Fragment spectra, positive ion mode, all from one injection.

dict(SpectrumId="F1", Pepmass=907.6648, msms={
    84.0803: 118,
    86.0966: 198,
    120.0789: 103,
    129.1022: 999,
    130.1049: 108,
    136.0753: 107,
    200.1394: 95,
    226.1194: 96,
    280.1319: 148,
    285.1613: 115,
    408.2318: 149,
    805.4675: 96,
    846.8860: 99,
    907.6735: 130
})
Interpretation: Unassigned. Eluted at 4.1 min.

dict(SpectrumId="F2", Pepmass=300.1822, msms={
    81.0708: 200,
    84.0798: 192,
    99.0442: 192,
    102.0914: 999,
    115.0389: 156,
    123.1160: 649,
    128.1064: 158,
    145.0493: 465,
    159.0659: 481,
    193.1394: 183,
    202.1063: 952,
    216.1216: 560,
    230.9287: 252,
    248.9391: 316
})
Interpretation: Formula candidates: C15H26NO5+ (66% of fragment height). Eluted at 2.9 min.

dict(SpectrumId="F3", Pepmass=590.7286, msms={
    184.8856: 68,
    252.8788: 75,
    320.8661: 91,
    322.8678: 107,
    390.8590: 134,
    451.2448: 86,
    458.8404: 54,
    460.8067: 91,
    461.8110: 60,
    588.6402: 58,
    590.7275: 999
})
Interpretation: Likely inorganic or metal-containing ion. Eluted at 9.4 min.

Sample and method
Source: Mus musculus
Acquired on: impact
Preparation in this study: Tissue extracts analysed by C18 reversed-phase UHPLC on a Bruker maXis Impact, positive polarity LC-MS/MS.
Treatment: Candida colonization
Method: C18 RP-UHPLC positive maXis Impact
Material: uterus
